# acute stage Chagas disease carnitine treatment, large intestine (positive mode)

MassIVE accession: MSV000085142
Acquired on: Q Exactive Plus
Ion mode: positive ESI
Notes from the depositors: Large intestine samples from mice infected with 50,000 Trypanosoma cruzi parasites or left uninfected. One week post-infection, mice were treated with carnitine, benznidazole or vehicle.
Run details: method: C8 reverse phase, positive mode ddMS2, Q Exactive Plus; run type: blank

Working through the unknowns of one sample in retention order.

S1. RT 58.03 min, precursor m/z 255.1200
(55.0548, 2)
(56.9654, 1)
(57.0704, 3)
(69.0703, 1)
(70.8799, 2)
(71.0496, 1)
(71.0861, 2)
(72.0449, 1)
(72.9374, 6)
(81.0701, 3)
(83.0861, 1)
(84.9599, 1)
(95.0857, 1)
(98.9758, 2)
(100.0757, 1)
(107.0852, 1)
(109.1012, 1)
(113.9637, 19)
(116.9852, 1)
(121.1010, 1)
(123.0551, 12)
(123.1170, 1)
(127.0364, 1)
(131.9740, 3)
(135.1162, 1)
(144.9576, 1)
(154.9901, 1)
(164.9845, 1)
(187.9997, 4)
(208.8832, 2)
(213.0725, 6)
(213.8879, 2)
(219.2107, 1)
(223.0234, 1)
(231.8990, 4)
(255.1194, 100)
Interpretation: Precursor loses C3H6 to 213.0725. Small ions: 123.1170 C9H15+, 123.0551 C6H7N2O+, 109.1012 C8H13+, 100.0757 C5H10NO+, 95.0857 C7H11+, 83.0861 C6H11+, 81.0701 C6H9+, 72.0449 C3H6NO+, 71.0861 C5H11+, 69.0703 C5H9+, 57.0704 C4H9+. Formula: undetermined. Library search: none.

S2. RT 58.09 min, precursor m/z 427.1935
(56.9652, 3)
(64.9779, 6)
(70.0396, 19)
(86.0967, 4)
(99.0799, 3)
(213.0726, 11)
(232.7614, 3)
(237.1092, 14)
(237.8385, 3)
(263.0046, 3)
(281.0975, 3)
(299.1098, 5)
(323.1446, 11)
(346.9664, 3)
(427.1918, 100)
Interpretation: Small ions: 86.0967 C5H12N+, 70.0396 C2H4N3+. Commonly read as 86.0967 (leucine or isoleucine immonium), though other structures fit. Ranked ion formulas (unconfirmed): C17H27N6O7+ (62% of fragment height). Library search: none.

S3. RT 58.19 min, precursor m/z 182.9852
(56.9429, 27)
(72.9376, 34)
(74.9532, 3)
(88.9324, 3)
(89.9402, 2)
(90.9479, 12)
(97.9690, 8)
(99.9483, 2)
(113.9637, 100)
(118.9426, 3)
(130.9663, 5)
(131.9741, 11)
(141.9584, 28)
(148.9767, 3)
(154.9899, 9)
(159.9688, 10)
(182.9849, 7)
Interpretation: Reads as inorganic or metal-containing ion.

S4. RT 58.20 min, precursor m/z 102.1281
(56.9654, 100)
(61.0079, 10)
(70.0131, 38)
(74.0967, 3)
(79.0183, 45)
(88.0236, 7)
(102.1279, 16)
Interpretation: Best ion formula, uncertain: C6H16N+. The call may need more than this one scan. Some main peaks are unassigned, so the spectrum may be mixed.

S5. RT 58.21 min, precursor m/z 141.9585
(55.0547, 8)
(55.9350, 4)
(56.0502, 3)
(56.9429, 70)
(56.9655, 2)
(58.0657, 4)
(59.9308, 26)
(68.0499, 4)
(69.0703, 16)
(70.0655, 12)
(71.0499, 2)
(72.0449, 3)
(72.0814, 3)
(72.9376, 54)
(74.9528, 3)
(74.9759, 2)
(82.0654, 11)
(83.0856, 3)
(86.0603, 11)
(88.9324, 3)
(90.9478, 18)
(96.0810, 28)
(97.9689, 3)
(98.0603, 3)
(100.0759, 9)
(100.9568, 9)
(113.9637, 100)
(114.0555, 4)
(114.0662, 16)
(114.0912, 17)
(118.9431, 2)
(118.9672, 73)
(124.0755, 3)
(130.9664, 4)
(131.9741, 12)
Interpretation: Reads as inorganic or metal-containing ion.

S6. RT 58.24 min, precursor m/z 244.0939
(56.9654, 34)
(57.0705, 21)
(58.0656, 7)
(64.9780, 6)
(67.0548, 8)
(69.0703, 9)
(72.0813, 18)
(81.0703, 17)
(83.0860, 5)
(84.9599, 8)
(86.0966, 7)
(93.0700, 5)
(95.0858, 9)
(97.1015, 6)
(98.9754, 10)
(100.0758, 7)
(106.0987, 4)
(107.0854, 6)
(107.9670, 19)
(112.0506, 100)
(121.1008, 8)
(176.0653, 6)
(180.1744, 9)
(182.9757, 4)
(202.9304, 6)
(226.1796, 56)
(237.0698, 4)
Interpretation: Ion formula C12H15NNaO3+; adduct and structure open. Another ion of the same compound would help confirm this.

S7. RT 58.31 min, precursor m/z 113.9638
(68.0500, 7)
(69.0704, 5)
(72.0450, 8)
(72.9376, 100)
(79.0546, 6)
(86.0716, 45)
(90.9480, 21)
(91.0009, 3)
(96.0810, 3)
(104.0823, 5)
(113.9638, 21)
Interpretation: Probably not a sample metabolite as such: iron adduct ion, FeC2H4NO+.

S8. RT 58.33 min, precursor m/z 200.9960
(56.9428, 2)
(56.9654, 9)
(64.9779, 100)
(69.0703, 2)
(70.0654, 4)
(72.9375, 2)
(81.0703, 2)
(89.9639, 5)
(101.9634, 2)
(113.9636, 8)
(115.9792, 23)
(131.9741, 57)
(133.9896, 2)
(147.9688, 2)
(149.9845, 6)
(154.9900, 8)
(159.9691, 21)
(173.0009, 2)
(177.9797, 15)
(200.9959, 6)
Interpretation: Reads as inorganic or metal-containing ion.

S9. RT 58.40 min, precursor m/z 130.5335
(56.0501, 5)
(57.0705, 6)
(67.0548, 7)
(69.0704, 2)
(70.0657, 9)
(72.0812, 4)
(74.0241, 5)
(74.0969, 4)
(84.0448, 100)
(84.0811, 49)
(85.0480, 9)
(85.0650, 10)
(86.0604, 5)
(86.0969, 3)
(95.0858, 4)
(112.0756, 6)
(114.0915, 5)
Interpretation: Formula: undetermined. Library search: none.

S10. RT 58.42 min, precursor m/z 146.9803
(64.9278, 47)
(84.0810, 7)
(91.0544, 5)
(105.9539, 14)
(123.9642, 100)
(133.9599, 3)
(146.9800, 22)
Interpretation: Reads as inorganic or metal-containing ion.

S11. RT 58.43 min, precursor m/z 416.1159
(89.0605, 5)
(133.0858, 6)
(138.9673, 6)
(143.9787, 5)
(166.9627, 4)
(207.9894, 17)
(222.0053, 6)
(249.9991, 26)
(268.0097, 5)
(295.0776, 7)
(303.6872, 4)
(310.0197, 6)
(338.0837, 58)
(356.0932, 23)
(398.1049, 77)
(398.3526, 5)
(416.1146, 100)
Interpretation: Precursor loses H2O to 398.1049. Small ions: 133.0858 C6H13O3+. Formula: undetermined. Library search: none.

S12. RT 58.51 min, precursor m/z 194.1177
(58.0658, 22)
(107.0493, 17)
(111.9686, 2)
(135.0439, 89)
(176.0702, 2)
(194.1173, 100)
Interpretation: Tentatively (4-carboxyphenyl)methyl-trimethylazanium, C[N+](C)(C)Cc1ccc(C(=O)O)cc1 (C11H16NO2, [M]+).
Annotated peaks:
- m/z 58.0658 C3H8N+
- m/z 107.0493 C7H7O+ (C4H9NO lost)
- m/z 135.0439 C8H7O2+ (C3H9N lost)
- m/z 194.1173 C11H16NO2+ (precursor)
Ranked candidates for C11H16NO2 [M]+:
- (4-carboxyphenyl)methyl-trimethylazanium, C[N+](C)(C)Cc1ccc(C(=O)O)cc1, p=0.58
- (3-carboxyphenyl)methyl-trimethylazanium, C[N+](C)(C)Cc1cccc(C(=O)O)c1, p=0.06
- something else, p=0.36

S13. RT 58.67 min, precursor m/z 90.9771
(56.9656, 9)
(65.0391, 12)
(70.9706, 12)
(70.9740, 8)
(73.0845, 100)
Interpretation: Precursor loses HF to 70.9706. Formula: undetermined. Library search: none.

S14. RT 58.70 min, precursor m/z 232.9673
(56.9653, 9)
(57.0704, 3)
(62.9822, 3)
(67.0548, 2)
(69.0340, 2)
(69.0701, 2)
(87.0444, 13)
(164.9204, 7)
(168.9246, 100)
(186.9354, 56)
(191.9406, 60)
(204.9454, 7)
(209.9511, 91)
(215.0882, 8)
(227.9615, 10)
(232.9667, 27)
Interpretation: Reads as inorganic or metal-containing ion.

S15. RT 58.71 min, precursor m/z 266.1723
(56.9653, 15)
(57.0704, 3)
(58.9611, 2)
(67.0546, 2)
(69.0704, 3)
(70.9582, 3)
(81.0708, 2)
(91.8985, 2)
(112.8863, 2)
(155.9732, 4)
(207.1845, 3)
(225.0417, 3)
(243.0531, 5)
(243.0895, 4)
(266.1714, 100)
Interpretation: Ion formula C13H25NNaO3+; adduct and structure open. Another ion of the same compound would help confirm this.

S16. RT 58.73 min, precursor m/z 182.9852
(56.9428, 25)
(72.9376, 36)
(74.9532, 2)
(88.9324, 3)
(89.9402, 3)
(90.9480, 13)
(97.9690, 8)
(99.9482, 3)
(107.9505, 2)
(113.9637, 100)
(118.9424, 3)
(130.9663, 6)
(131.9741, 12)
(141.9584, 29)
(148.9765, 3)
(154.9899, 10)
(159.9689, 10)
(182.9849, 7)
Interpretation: Reads as inorganic or metal-containing ion.
